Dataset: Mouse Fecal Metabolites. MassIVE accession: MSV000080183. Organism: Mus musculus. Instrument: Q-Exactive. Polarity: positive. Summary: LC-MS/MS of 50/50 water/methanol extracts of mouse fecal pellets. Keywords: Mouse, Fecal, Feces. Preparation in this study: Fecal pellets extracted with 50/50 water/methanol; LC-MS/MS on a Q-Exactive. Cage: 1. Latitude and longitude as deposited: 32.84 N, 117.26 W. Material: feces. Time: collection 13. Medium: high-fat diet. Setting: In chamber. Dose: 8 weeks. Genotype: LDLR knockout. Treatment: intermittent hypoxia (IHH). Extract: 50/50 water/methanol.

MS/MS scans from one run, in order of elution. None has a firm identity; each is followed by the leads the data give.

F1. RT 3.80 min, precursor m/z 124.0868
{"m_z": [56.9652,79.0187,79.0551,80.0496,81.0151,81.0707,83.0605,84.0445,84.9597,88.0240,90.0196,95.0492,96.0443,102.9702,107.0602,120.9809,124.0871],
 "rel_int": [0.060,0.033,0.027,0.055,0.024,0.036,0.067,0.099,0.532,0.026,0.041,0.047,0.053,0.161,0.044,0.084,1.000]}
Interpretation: Best ion formula, uncertain: C6H10N3+.

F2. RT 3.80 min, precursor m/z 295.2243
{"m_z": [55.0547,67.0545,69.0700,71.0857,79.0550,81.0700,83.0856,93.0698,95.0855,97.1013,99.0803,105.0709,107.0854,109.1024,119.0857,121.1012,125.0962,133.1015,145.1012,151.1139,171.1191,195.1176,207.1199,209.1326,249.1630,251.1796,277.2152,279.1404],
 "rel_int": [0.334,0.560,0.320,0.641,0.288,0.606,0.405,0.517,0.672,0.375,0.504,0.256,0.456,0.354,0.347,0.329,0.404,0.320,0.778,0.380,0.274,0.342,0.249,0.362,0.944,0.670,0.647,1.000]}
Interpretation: Neutral losses: H2O to 277.2152. Best ion formula, uncertain: C18H31O3+. Confidence 0.72.

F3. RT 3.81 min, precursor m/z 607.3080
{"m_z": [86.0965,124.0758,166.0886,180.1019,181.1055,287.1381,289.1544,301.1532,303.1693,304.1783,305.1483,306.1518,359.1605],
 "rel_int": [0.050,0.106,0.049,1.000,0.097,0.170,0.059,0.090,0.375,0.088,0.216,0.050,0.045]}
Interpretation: Best ion formula, uncertain: C33H43N4O7+. Class: Tetrapyrroles and derivatives. Confidence 0.82.

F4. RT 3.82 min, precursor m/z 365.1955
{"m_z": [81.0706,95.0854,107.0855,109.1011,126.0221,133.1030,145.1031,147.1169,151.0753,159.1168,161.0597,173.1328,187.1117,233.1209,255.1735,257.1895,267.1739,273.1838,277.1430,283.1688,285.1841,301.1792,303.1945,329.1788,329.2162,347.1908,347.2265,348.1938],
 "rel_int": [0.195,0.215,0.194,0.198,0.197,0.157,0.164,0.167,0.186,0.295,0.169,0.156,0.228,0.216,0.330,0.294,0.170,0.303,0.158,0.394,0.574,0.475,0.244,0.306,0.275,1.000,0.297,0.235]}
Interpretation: Neutral losses: CH2O2 + H2O to 301.1792. Likely formula C20H28O6 ([M+H]+, ion C20H29O6+). Confidence 0.82.

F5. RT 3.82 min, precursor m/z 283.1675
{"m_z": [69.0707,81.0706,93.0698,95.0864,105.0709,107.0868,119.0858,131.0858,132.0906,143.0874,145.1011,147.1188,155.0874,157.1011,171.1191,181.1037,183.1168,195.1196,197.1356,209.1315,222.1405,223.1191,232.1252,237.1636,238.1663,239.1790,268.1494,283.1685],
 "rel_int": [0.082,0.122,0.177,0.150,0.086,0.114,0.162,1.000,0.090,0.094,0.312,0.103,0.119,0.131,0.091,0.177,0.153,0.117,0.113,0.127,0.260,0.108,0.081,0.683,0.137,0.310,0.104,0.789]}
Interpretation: Neutral losses: CO2 to 239.1790, CH2O2 to 237.1636. Likely formula C19H22O2 ([M+H]+, ion C19H23O2+). Confidence 0.70.

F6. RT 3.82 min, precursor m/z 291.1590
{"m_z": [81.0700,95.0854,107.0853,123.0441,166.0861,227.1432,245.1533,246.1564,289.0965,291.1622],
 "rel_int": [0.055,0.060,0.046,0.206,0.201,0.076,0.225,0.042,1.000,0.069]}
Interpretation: Neutral losses: CH2O2 to 245.1533. Composition C17H23O4+; not identified further. This scan alone may not settle the call.

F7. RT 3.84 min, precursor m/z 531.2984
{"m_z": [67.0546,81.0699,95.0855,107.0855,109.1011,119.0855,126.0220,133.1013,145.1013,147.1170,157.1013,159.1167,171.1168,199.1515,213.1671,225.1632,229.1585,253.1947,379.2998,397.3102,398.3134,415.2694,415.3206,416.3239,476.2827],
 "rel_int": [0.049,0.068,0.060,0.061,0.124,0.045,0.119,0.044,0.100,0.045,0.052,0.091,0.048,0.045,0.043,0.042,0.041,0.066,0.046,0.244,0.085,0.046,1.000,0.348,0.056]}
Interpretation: Likely formula C27H46O8S ([M+H]+, ion C27H47O8S+).

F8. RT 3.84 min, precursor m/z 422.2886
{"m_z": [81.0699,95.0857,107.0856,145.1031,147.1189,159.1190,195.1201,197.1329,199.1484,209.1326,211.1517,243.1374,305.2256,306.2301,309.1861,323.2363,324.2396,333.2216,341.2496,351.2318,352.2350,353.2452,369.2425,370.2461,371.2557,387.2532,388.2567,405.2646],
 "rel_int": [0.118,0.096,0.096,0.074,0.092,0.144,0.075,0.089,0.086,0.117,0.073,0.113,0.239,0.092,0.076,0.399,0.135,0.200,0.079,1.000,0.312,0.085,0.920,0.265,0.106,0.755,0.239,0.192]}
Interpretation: Neutral losses: NH3 to 405.2646, H2O + NH3 to 387.2532. Tentatively 3a-7,12-diketo-cholanic-acid, CC(CCC(=O)O)C1CCC2C3C(=O)CC4CC(O)CCC4(C)C3CC(=O)C12C or a related isomer (C24H36O5, [M+NH4]+). Class: Steroids and steroid derivatives. Confidence 0.65.
Ranked candidates for C24H36O5 [M+NH4]+: 3a-7,12-diketo-cholanic-acid, CC(CCC(=O)O)C1CCC2C3C(=O)CC4CC(O)CCC4(C)C3CC(=O)C12C: 0.34; 3alpha-Hydroxy-1,7-dioxo-5beta-cholan-24-oic Acid, CC(CCC(=O)O)C1CCC2C3C(=O)CC4CC(O)CC(=O)C4(C)C3CCC12C: 0.05; CC(CCC(=O)O)C1CCC2C3CC(=O)C4CC(=O)CCC4(C)C3CC(O)C12C: 0.03; other: 0.58

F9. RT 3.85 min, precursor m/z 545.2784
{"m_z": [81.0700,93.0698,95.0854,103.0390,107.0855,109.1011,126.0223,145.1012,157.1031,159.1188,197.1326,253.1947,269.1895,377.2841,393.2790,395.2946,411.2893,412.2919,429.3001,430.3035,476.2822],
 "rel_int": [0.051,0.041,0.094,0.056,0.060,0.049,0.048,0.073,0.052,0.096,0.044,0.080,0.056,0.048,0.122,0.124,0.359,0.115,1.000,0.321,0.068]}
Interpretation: Fragments with one fitting formula: 145.1012 C11H13+, 107.0855 C8H11+, 103.0390 C4H7O3+, 95.0854 C7H11+, 81.0700 C6H9+.

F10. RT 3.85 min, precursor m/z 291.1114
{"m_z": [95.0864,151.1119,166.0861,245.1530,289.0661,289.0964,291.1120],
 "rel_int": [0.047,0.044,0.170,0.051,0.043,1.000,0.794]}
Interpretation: Candidate ion formulas, none certain: C10H19N4O4S+ 0.08.

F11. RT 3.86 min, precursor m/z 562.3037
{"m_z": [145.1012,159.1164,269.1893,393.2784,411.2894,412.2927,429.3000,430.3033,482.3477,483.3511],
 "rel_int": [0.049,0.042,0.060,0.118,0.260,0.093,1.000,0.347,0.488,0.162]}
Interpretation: Neutral losses: SO3 to 482.3477. Best ion formula, uncertain: C27H48NO9S+.

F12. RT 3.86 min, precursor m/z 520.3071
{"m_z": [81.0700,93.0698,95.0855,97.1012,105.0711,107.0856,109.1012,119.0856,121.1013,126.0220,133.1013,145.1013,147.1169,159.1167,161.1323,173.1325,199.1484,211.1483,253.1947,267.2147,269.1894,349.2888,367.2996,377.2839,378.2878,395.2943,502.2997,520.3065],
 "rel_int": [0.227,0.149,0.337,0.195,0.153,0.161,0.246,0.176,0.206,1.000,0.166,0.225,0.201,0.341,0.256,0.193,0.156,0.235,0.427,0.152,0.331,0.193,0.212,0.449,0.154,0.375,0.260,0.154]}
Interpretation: Neutral losses: H2O to 502.2997. Best ion formula, uncertain: C25H46NO10+. This spectrum alone may not be enough to confirm it. Confidence 0.67.

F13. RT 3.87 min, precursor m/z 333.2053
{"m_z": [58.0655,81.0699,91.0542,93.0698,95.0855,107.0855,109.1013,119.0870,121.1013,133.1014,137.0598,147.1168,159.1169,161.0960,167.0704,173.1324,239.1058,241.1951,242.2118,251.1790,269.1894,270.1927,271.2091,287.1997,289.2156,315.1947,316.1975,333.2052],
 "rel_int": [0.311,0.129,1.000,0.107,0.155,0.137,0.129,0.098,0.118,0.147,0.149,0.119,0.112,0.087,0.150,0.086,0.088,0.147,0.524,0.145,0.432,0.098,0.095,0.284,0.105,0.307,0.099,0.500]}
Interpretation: Neutral losses: H2O to 315.1947, CO2 to 289.2156, CH2O2 to 287.1997, CH2O2 + H2O to 269.1894. Likely formula C20H28O4 ([M+H]+, ion C20H29O4+). Confidence 0.83.

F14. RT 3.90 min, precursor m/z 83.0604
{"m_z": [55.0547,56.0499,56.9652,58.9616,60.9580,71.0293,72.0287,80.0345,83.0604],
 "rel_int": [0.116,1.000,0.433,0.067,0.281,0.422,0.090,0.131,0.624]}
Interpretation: Neutral losses: HCN to 56.0499. Composition C4H7N2+; not identified further. This scan alone may not settle the call.

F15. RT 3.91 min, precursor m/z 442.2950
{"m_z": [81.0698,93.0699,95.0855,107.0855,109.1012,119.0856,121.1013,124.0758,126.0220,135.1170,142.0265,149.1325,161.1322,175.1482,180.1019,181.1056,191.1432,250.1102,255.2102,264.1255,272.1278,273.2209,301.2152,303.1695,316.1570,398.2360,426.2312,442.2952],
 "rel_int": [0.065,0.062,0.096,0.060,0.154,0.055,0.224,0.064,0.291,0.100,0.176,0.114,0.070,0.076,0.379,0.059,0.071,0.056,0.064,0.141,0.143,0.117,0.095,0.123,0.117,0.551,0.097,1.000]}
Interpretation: Fragments with one fitting formula: 161.1322 C12H17+, 149.1325 C11H17+, 135.1170 C10H15+, 121.1013 C9H13+, 109.1012 C8H13+, 95.0855 C7H11+, 93.0699 C7H9+, 81.0698 C6H9+.

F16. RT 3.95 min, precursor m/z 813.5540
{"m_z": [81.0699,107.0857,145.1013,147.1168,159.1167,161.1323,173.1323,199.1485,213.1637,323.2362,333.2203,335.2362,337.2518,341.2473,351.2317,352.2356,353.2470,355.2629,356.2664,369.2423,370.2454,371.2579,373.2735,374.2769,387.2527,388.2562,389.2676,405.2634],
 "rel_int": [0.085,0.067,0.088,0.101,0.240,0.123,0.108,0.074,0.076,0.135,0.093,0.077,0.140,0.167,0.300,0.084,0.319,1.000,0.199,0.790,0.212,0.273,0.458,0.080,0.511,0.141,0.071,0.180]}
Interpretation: Best ion formula, uncertain: C48H77O10+. Class: Steroids and steroid derivatives. Confidence 0.79.

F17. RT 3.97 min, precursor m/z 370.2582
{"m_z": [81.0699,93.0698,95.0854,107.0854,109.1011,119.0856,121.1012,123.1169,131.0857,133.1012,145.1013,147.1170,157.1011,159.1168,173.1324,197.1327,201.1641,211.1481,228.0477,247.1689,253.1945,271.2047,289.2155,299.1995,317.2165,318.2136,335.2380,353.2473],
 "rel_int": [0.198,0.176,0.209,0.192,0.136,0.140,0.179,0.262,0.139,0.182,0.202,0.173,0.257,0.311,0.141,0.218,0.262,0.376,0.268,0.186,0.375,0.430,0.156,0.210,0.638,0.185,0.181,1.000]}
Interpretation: Likely formula C20H32O5 ([M+NH4]+, ion C20H36NO5+). Confidence 0.93.

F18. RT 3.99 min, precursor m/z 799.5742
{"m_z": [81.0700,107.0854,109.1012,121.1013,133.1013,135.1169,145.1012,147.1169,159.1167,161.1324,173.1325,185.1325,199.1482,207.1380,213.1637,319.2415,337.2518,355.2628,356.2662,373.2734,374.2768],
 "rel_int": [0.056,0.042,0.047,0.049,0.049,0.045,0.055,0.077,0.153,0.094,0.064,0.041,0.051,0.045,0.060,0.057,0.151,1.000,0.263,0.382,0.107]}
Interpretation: Best ion formula, uncertain: C48H79O9+. This ion alone may not settle the call. Confidence 0.75.

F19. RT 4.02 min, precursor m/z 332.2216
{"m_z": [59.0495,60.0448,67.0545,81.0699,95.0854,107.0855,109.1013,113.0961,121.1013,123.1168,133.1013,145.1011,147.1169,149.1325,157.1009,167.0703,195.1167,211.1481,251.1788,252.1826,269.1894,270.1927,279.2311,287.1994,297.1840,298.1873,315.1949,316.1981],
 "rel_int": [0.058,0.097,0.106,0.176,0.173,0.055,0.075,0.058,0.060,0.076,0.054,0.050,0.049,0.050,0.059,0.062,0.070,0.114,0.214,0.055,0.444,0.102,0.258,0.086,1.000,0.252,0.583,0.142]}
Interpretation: Neutral losses: NH3 to 315.1949, H2O + NH3 to 297.1840. Likely formula C20H26O3 ([M+NH4]+, ion C20H30NO3+). Confidence 0.86.
